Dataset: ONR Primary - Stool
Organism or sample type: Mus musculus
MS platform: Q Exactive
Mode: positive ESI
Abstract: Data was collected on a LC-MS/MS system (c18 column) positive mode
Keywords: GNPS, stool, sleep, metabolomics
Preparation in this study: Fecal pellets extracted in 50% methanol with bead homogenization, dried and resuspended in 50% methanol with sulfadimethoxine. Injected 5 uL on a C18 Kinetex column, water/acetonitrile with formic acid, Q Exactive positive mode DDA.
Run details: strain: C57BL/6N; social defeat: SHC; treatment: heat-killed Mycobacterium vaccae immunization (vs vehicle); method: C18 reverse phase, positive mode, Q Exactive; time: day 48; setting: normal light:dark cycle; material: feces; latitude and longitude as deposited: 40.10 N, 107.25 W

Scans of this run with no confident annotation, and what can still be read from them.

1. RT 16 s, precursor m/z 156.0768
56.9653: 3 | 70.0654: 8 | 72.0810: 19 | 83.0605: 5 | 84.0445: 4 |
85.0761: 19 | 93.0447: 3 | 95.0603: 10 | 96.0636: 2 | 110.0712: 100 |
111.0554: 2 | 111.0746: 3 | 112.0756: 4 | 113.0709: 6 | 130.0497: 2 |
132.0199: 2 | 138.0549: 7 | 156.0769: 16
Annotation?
Likely histidine, NC(Cc1c[nH]cn1)C(=O)O (C6H9N3O2, [M+H]+). Confidence 0.80.
Peaks:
- m/z 70.0654 C4H8N+ (loss of C2H2N2O2)
- m/z 72.0810 C4H10N+ (loss of C2N2O2)
- m/z 83.0605 C4H7N2+ (loss of C2H3NO2)
- m/z 85.0761 C4H9N2+ (loss of C2HNO2)
- m/z 95.0603 C5H7N2+ (loss of CH3NO2)
- m/z 110.0712 C5H8N3+ histidine immonium
- m/z 113.0709 C5H9N2O+ (loss of HNCO)
- m/z 156.0769 C6H10N3O2+ precursor
Possible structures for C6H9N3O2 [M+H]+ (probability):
- histidine, NC(Cc1c[nH]cn1)C(=O)O 0.80
- other 0.20

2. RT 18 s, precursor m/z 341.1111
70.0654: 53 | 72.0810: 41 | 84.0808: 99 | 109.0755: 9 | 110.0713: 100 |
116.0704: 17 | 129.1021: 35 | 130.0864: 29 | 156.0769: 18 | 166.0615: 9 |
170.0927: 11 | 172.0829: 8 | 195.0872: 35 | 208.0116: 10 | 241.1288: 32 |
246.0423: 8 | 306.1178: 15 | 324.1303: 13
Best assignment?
Small ions: 156.0769 C6H10N3O2+, 130.0864 C6H12NO2+, 129.1021 C6H13N2O+, 116.0704 C5H10NO2+, 110.0713 C5H8N3+, 109.0755 C6H9N2+, 84.0808 C5H10N+, 72.0810 C4H10N+, 70.0654 C4H8N+. Possible markers: 110.0713 (histidine immonium), 84.0808 (lysine or pipecolate immonium), 70.0654 (proline immonium).

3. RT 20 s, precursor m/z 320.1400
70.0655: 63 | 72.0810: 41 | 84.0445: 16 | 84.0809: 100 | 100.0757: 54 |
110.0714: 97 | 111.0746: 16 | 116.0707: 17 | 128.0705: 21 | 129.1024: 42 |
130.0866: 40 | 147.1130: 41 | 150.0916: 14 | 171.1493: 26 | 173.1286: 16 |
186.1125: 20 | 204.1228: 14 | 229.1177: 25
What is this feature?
Small ions: 173.1286 C8H17N2O2+, 171.1493 C9H19N2O+, 150.0916 C9H12NO+, 147.1130 C6H15N2O2+, 130.0866 C6H12NO2+, 129.1024 C6H13N2O+, 128.0705 C6H10NO2+, 116.0707 C5H10NO2+, 110.0714 C5H8N3+, 100.0757 C5H10NO+, 84.0809 C5H10N+, 84.0445 C4H6NO+, 72.0810 C4H10N+, 70.0655 C4H8N+. Possible markers: 110.0714 (histidine immonium), 84.0809 (lysine or pipecolate immonium), 84.0445 (glutamate or glutamine fragment).

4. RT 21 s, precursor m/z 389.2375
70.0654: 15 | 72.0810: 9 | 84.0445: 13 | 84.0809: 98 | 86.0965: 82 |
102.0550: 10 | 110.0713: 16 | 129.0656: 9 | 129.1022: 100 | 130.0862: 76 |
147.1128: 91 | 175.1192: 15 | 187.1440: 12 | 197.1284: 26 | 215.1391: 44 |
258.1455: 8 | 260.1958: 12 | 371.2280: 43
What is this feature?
Tentatively glutamylleucyllysine, CC(C)CC(NC(=O)C(N)CCC(=O)O)C(=O)NC(CCCCN)C(=O)O or a related isomer (C17H32N4O6, [M+H]+). Confidence 0.52.
Peaks:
- m/z 70.0654 C4H8N+
- m/z 72.0810 C4H10N+
- m/z 84.0445 C4H6NO+
- m/z 84.0809 C5H10N+
- m/z 86.0965 C5H12N+
- m/z 102.0550 C4H8NO2+
- m/z 110.0713 C5H8N3+
- m/z 129.0656 C5H9N2O2+
- m/z 129.1022 C6H13N2O+
- m/z 130.0862 C6H12NO2+
- m/z 147.1128 C6H15N2O2+
- m/z 175.1192 C6H15N4O2+
- m/z 187.1440 C9H19N2O2+
- m/z 197.1284 C10H17N2O2+ (loss of C7H16N2O4)
- m/z 215.1391 C10H19N2O3+ (loss of C7H14N2O3)
- m/z 258.1455 C11H20N3O4+ (loss of C6H13NO2)
- m/z 260.1958 C12H26N3O3+ (loss of C5H7NO3)
- m/z 371.2280 C17H31N4O5+ (loss of H2O)
Possible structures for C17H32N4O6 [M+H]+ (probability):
- glutamylleucyllysine, CC(C)CC(NC(=O)C(N)CCC(=O)O)C(=O)NC(CCCCN)C(=O)O 0.21
- leucylglutamyllysine, CC(C)CC(N)C(=O)NC(CCC(=O)O)C(=O)NC(CCCCN)C(=O)O 0.09
- glutamylisoleucyllysine, CCC(C)C(NC(=O)C(N)CCC(=O)O)C(=O)NC(CCCCN)C(=O)O 0.06
- IEK, CCC(C)C(N)C(=O)NC(CCC(=O)O)C(=O)NC(CCCCN)C(=O)O 0.04
- other 0.60

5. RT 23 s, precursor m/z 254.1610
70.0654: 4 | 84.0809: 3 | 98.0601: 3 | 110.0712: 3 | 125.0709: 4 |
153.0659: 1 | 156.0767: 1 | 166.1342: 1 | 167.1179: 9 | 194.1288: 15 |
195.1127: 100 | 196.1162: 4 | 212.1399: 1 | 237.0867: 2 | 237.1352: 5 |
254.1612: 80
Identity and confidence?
Tentatively Verpacamide A, NC(N)=NCCCC1NC(=O)C2CCCN2C1=O or a related isomer (C11H19N5O2, [M+H]+). Class: Carboxylic acids and derivatives. Confidence 0.60.
Peaks:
- m/z 167.1179 C9H15N2O+ (loss of C2H5N3O)
- m/z 194.1288 C10H16N3O+ (loss of CH4N2O)
- m/z 195.1127 C10H15N2O2+ (loss of CH5N3)
- m/z 237.1352 C11H17N4O2+ (loss of NH3)
- m/z 254.1612 C11H20N5O2+ precursor
Possible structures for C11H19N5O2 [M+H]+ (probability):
- Verpacamide A, NC(N)=NCCCC1NC(=O)C2CCCN2C1=O 0.60
- other 0.40

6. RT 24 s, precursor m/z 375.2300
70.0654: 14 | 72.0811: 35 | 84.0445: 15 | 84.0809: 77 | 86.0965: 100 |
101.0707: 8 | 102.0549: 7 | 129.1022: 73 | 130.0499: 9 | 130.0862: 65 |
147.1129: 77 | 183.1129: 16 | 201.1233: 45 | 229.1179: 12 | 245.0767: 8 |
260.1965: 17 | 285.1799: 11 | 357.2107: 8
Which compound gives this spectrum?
Small ions: 147.1129 C6H15N2O2+, 130.0862 C6H12NO2+, 130.0499 C5H8NO3+, 129.1022 C6H13N2O+, 102.0549 C4H8NO2+, 101.0707 C4H9N2O+, 86.0965 C5H12N+, 84.0809 C5H10N+, 84.0445 C4H6NO+, 72.0811 C4H10N+, 70.0654 C4H8N+. Possible markers: 86.0965 (leucine or isoleucine immonium), 84.0809 (lysine or pipecolate immonium), 84.0445 (glutamate or glutamine fragment). Formula candidates: C18H35N2O4S+ (88% of fragment height).

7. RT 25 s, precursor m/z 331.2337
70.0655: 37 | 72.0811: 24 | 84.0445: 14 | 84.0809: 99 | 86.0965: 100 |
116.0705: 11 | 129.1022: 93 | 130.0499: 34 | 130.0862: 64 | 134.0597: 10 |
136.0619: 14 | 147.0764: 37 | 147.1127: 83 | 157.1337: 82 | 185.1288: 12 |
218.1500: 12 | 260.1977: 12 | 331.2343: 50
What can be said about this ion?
Tentatively alanylisoleucyllysine, CCC(C)C(NC(=O)C(C)N)C(=O)NC(CCCCN)C(=O)O or a related isomer (C15H30N4O4, [M+H]+). Confidence 0.52.
Peaks:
- m/z 70.0655 C4H8N+
- m/z 72.0811 C4H10N+
- m/z 84.0445 C4H6NO+
- m/z 84.0809 C5H10N+
- m/z 86.0965 C5H12N+
- m/z 116.0705 C5H10NO2+
- m/z 129.1022 C6H13N2O+
- m/z 130.0499 C5H8NO3+
- m/z 130.0862 C6H12NO2+
- m/z 134.0597 C8H8NO+ (loss of C7H23N3O3)
- m/z 147.0764 C5H11N2O3+ (loss of C10H20N2O)
- m/z 147.1127 C6H15N2O2+ (loss of C9H16N2O2)
- m/z 157.1337 C8H17N2O+ (loss of C7H14N2O3)
- m/z 185.1288 C9H17N2O2+ (loss of C6H14N2O2)
- m/z 218.1500 C9H20N3O3+ (loss of C6H11NO)
- m/z 260.1977 C12H26N3O3+ (loss of C3H5NO)
- m/z 331.2343 C15H31N4O4+ precursor
Possible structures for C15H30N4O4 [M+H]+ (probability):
- alanylisoleucyllysine, CCC(C)C(NC(=O)C(C)N)C(=O)NC(CCCCN)C(=O)O 0.08
- alanylleucyllysine, CC(C)CC(NC(=O)C(C)N)C(=O)NC(CCCCN)C(=O)O 0.06
- other 0.86

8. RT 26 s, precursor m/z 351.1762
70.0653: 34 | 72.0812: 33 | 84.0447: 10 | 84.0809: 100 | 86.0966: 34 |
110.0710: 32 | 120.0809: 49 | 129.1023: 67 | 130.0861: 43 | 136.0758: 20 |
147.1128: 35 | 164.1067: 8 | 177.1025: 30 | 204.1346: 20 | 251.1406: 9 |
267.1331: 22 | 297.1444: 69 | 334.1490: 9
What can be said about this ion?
Tentative composition C14H27N2O8+. This ion alone may not settle the call. Confidence 0.85.
Peaks:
- m/z 70.0653 C4H8N+
- m/z 72.0812 C4H10N+
- m/z 84.0447 C4H6NO+
- m/z 84.0809 C5H10N+
- m/z 86.0966 C5H12N+
- m/z 120.0809 C8H10N+
- m/z 129.1023 C6H13N2O+
- m/z 130.0861 C6H12NO2+
- m/z 136.0758 C8H10NO+
- m/z 147.1128 C6H15N2O2+
- m/z 164.1067 C10H14NO+ (loss of C4H13NO7)
- m/z 177.1025 C10H13N2O+ (loss of C4H14O7)
- m/z 267.1331 C13H19N2O4+ (loss of CH8O4)
- m/z 297.1444 C14H21N2O5+ (loss of 3 H2O)
- m/z 334.1490 C14H24NO8+ (loss of NH3)

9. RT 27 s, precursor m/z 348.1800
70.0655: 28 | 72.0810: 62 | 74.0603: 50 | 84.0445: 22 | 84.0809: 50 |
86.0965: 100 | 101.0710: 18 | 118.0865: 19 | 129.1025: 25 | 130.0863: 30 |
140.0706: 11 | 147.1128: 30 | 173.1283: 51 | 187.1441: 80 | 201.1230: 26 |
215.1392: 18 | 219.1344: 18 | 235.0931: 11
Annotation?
Small ions: 173.1283 C8H17N2O2+, 147.1128 C6H15N2O2+, 140.0706 C7H10NO2+, 130.0863 C6H12NO2+, 129.1025 C6H13N2O+, 118.0865 C5H12NO2+, 101.0710 C4H9N2O+, 86.0965 C5H12N+, 84.0809 C5H10N+, 84.0445 C4H6NO+, 74.0603 C3H8NO+, 72.0810 C4H10N+, 70.0655 C4H8N+. Possible markers: 86.0965 (leucine or isoleucine immonium), 84.0809 (lysine or pipecolate immonium), 84.0445 (glutamate or glutamine fragment).

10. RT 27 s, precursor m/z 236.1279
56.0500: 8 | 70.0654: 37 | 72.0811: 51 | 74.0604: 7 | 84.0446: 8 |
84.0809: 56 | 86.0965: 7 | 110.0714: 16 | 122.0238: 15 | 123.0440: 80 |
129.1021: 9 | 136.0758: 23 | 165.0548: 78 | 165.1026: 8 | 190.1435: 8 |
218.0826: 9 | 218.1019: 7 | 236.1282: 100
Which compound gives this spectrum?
Ion C13H18NO3+, likely [M+H]+ of C13H17NO3; structure open. Confidence 0.70.
Peaks:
- m/z 56.0500 C3H6N+ (loss of C10H12O3)
- m/z 70.0654 C4H8N+ (loss of C9H10O3)
- m/z 72.0811 C4H10N+ (loss of C9H8O3)
- m/z 74.0604 C3H8NO+ (loss of C10H10O2)
- m/z 84.0446 C4H6NO+ (loss of C9H12O2)
- m/z 84.0809 C5H10N+ (loss of C8H8O3)
- m/z 86.0965 C5H12N+ (loss of C8H6O3)
- m/z 122.0238 C6H4NO2+ (loss of C7H14O)
- m/z 123.0440 C7H7O2+ (loss of C6H11NO)
- m/z 136.0758 C8H10NO+ (loss of C5H8O2)
- m/z 165.0548 C9H9O3+ (loss of C4H9N)
- m/z 236.1282 C13H18NO3+ precursor
Possible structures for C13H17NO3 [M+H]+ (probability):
- 3-(3,4-dihydroxyphenyl)-1-pyrrolidin-1-ylpropan-1-one, O=C(CCc1ccc(O)c(O)c1)N1CCCC1 0.12
- 3-(4-hydroxyphenyl)-2-pyrrolidin-1-ylpropanoic acid, O=C(O)C(Cc1ccc(O)cc1)N1CCCC1 0.04
- other 0.84

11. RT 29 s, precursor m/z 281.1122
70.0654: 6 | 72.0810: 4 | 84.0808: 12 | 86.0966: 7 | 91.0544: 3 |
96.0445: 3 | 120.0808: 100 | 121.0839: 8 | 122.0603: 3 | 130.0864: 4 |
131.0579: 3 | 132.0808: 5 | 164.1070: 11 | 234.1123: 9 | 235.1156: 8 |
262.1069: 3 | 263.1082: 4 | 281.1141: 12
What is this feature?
Tentatively H-phe-asp-oh, NC(Cc1ccccc1)C(=O)NC(CC(=O)O)C(=O)O or a related isomer (C13H16N2O5, [M+H]+). Class: Carboxylic acids and derivatives. Confidence 0.66.
Peaks:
- m/z 70.0654 C4H8N+
- m/z 84.0808 C5H10N+ (loss of C8H7NO5)
- m/z 86.0966 C5H12N+ (loss of C8H5NO5)
- m/z 120.0808 C8H10N+ (loss of C5H7NO5)
- m/z 132.0808 C9H10N+ (loss of C4H7NO5)
- m/z 164.1070 C10H14NO+ (loss of C3H3NO4)
- m/z 281.1141 C13H17N2O5+ precursor
Possible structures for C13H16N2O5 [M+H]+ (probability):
- H-phe-asp-oh, NC(Cc1ccccc1)C(=O)NC(CC(=O)O)C(=O)O 0.66
- other 0.34

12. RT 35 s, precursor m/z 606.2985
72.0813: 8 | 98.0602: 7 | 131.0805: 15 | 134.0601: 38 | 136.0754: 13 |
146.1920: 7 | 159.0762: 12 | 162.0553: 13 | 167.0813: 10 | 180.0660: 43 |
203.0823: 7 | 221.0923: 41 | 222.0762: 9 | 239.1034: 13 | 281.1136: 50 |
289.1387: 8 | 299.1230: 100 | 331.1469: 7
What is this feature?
Small ions: 167.0813 C8H11N2O2+, 159.0762 C6H11N2O3+, 136.0754 C8H10NO+, 98.0602 C5H8NO+, 72.0813 C4H10N+.

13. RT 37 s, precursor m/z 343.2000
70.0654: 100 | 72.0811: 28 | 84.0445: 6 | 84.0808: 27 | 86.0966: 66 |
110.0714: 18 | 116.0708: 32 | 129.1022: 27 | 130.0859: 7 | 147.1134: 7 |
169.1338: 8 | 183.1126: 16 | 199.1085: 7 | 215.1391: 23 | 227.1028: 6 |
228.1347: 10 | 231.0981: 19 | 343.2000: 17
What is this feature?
Small ions: 169.1338 C9H17N2O+, 129.1022 C6H13N2O+, 116.0708 C5H10NO2+, 110.0714 C5H8N3+, 86.0966 C5H12N+, 84.0808 C5H10N+, 84.0445 C4H6NO+, 72.0811 C4H10N+, 70.0654 C4H8N+. Possible markers: 110.0714 (histidine immonium), 86.0966 (leucine or isoleucine immonium), 84.0808 (lysine or pipecolate immonium). Formula candidates: C20H27N2O3+ (80% of fragment height).

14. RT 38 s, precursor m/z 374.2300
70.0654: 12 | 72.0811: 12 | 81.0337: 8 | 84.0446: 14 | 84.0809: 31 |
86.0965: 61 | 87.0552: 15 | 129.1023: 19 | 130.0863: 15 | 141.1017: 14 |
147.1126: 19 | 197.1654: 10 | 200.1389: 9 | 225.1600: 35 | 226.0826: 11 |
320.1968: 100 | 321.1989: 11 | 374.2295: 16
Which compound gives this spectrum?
Small ions: 147.1126 C6H15N2O2+, 130.0863 C6H12NO2+, 129.1023 C6H13N2O+, 87.0552 C3H7N2O+, 86.0965 C5H12N+, 84.0809 C5H10N+, 84.0446 C4H6NO+, 81.0337 C5H5O+, 72.0811 C4H10N+, 70.0654 C4H8N+. Possible markers: 86.0965 (leucine or isoleucine immonium), 84.0809 (lysine or pipecolate immonium).

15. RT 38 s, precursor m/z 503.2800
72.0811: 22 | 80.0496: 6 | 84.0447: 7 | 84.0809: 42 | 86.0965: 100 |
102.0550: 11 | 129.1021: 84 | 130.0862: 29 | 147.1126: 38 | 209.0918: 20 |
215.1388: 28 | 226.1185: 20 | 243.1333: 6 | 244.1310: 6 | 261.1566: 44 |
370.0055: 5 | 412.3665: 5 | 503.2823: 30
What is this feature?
Small ions: 147.1126 C6H15N2O2+, 130.0862 C6H12NO2+, 129.1021 C6H13N2O+, 102.0550 C4H8NO2+, 86.0965 C5H12N+, 84.0809 C5H10N+, 84.0447 C4H6NO+, 80.0496 C5H6N+, 72.0811 C4H10N+. Possible markers: 86.0965 (leucine or isoleucine immonium), 84.0809 (lysine or pipecolate immonium).

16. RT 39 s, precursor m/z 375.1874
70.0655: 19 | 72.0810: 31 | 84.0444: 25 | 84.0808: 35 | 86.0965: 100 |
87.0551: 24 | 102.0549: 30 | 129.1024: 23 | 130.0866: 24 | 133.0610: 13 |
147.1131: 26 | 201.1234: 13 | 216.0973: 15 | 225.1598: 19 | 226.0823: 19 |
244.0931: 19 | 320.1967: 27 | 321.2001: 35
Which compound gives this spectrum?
Ion C15H27N4O7+, likely [M+H]+ of C15H26N4O7; structure open. This scan alone may not settle the call. Confidence 0.88.
Peaks:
- m/z 70.0655 C4H8N+
- m/z 72.0810 C4H10N+
- m/z 84.0444 C4H6NO+
- m/z 84.0808 C5H10N+
- m/z 86.0965 C5H12N+
- m/z 87.0551 C3H7N2O+
- m/z 102.0549 C4H8NO2+
- m/z 129.1024 C6H13N2O+
- m/z 130.0866 C6H12NO2+
- m/z 133.0610 C4H9N2O3+
- m/z 147.1131 C6H15N2O2+
- m/z 201.1234 C9H17N2O3+ (loss of C6H10N2O4)
- m/z 216.0973 C8H14N3O4+ (loss of C7H13NO3)
- m/z 225.1598 C12H21N2O2+ (loss of C3H6N2O5)
- m/z 226.0823 C9H12N3O4+ (loss of C6H15NO3)
- m/z 244.0931 C9H14N3O5+ (loss of C6H13NO2)

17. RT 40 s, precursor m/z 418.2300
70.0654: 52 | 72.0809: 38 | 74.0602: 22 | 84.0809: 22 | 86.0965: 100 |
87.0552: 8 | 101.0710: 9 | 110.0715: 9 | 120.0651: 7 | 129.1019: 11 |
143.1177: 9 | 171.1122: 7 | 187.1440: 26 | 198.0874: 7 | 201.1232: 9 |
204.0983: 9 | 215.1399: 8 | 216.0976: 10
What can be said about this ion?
Ion C17H32N5O7+, likely [M+H]+ of C17H31N5O7; structure open. This scan alone may not settle the call. Confidence 0.83.
Peaks:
- m/z 70.0654 C4H8N+
- m/z 72.0809 C4H10N+
- m/z 74.0602 C3H8NO+
- m/z 84.0809 C5H10N+
- m/z 86.0965 C5H12N+
- m/z 87.0552 C3H7N2O+
- m/z 101.0710 C4H9N2O+
- m/z 110.0715 C5H8N3+
- m/z 120.0651 C4H10NO3+
- m/z 129.1019 C6H13N2O+
- m/z 143.1177 C7H15N2O+
- m/z 171.1122 C8H15N2O2+
- m/z 187.1440 C9H19N2O2+
- m/z 198.0874 C8H12N3O3+
- m/z 201.1232 C9H17N2O3+
- m/z 204.0983 C7H14N3O4+
- m/z 215.1399 C10H19N2O3+
- m/z 216.0976 C8H14N3O4+
Possible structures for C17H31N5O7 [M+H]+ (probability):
- CC(C)CC(NC(=O)C(N)C(C)O)C(=O)NC(CC(N)=O)C(=O)NC(C)C(=O)O (in silico) 0.08
- CCC(C)C(NC(=O)C(N)C(C)O)C(=O)NC(CC(N)=O)C(=O)NC(C)C(=O)O (in silico) 0.03
- other 0.89

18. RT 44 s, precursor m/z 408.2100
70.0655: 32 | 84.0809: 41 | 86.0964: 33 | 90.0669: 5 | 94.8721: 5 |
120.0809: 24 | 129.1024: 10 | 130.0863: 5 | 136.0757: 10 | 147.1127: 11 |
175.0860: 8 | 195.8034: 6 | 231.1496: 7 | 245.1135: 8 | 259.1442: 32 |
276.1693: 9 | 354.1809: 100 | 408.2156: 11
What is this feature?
Small ions: 147.1127 C6H15N2O2+, 136.0757 C8H10NO+, 130.0863 C6H12NO2+, 129.1024 C6H13N2O+, 120.0809 C8H10N+, 86.0964 C5H12N+, 84.0809 C5H10N+, 70.0655 C4H8N+. Possible markers: 120.0809 (phenylalanine immonium), 86.0964 (leucine or isoleucine immonium), 84.0809 (lysine or pipecolate immonium).

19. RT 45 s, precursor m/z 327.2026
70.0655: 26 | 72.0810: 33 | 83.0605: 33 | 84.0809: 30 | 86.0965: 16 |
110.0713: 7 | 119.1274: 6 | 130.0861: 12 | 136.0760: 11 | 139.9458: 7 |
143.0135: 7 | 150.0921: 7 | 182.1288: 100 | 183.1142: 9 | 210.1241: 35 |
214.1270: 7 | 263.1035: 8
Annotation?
Tentative composition C15H27N4O4+. This ion alone may not settle the call. Confidence 0.79.
Peaks:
- m/z 70.0655 C4H8N+
- m/z 72.0810 C4H10N+
- m/z 83.0605 C4H7N2+
- m/z 84.0809 C5H10N+
- m/z 86.0965 C5H12N+
- m/z 110.0713 C5H8N3+
- m/z 130.0861 C6H12NO2+ (loss of C9H15N3O2)
- m/z 136.0760 C8H10NO+ (loss of C7H17N3O3)
- m/z 150.0921 C9H12NO+ (loss of C6H15N3O3)
- m/z 182.1288 C9H16N3O+ (loss of C6H11NO3)
- m/z 210.1241 C10H16N3O2+ (loss of C5H11NO2)

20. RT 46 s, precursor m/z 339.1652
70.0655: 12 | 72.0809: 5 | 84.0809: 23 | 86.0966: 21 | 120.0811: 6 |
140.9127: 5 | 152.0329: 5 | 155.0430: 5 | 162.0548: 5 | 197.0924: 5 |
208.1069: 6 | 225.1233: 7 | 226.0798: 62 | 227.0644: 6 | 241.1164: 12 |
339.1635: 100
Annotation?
Small ions: 120.0811 C8H10N+, 86.0966 C5H12N+, 84.0809 C5H10N+, 72.0809 C4H10N+, 70.0655 C4H8N+. Possible markers: 86.0966 (leucine or isoleucine immonium), 84.0809 (lysine or pipecolate immonium), 70.0655 (proline immonium).

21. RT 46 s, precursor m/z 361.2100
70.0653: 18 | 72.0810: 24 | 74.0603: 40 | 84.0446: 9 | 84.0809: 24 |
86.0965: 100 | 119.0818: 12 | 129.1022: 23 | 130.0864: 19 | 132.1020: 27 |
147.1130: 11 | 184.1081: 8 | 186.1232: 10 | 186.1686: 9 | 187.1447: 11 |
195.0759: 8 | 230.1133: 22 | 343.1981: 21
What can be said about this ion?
Tentatively Gln-Thr-Leu, CC(C)CC(NC(=O)C(NC(=O)C(N)CCC(N)=O)C(C)O)C(=O)O or a related isomer (C15H28N4O6, [M+H]+). Confidence 0.51.
Peaks:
- m/z 70.0653 C4H8N+
- m/z 72.0810 C4H10N+
- m/z 74.0603 C3H8NO+
- m/z 84.0446 C4H6NO+
- m/z 84.0809 C5H10N+
- m/z 86.0965 C5H12N+
- m/z 119.0818 C4H11N2O2+
- m/z 129.1022 C6H13N2O+
- m/z 130.0864 C6H12NO2+
- m/z 132.1020 C6H14NO2+
- m/z 147.1130 C6H15N2O2+
- m/z 184.1081 C8H14N3O2+ (loss of C7H15NO4)
- m/z 186.1232 C8H16N3O2+ (loss of C7H13NO4)
- m/z 187.1447 C9H19N2O2+ (loss of C6H10N2O4)
- m/z 195.0759 C9H11N2O3+ (loss of C6H18N2O3)
- m/z 230.1133 C9H16N3O4+ (loss of C6H13NO2)
- m/z 343.1981 C15H27N4O5+ (loss of H2O)
Possible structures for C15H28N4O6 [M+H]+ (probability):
- Gln-Thr-Leu, CC(C)CC(NC(=O)C(NC(=O)C(N)CCC(N)=O)C(C)O)C(=O)O 0.30
- Gln-Thr-Ile, CCC(C)C(NC(=O)C(NC(=O)C(N)CCC(N)=O)C(C)O)C(=O)O 0.11
- other 0.59

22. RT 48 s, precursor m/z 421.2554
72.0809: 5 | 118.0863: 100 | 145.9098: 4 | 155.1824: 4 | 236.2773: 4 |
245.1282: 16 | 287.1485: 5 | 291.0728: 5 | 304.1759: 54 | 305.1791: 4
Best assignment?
Small ions: 118.0863 C5H12NO2+, 72.0809 C4H10N+.

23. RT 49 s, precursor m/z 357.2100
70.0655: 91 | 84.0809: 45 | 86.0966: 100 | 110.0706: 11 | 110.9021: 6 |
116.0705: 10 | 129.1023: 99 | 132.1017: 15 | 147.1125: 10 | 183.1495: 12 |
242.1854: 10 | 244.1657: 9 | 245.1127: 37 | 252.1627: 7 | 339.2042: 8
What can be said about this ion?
Tentative composition C16H29N4O5+. Confidence 0.76.
Peaks:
- m/z 70.0655 C4H8N+
- m/z 84.0809 C5H10N+
- m/z 86.0966 C5H12N+
- m/z 110.0706 C5H8N3+
- m/z 116.0705 C5H10NO2+
- m/z 129.1023 C6H13N2O+
- m/z 132.1017 C6H14NO2+
- m/z 147.1125 C6H15N2O2+
- m/z 183.1495 C10H19N2O+ (loss of C6H10N2O4)
- m/z 242.1854 C12H24N3O2+ (loss of C4H5NO3)
- m/z 244.1657 C11H22N3O3+ (loss of C5H7NO2)
- m/z 245.1127 C10H17N2O5+ (loss of C6H12N2)

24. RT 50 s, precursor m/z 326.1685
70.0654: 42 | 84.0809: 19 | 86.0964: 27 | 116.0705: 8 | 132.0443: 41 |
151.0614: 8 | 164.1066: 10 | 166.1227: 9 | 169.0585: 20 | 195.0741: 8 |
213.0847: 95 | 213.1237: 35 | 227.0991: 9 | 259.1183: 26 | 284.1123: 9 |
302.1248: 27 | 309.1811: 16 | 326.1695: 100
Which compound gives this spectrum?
Small ions: 166.1227 C10H16NO+, 151.0614 C6H7N4O+, 116.0705 C5H10NO2+, 86.0964 C5H12N+, 84.0809 C5H10N+, 70.0654 C4H8N+. Possible markers: 86.0964 (leucine or isoleucine immonium), 84.0809 (lysine or pipecolate immonium), 70.0654 (proline immonium).

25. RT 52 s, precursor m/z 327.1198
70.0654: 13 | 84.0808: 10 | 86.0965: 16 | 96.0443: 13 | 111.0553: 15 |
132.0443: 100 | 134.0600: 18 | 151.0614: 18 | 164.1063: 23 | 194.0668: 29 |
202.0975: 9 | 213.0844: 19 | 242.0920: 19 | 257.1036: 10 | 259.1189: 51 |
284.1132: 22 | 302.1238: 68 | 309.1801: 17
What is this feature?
Mass differences fit HNCO to 284.1132. Small ions: 151.0614 C6H7N4O+, 111.0553 C5H7N2O+, 96.0443 C5H6NO+, 86.0965 C5H12N+, 84.0808 C5H10N+, 70.0654 C4H8N+. Possible markers: 86.0965 (leucine or isoleucine immonium).
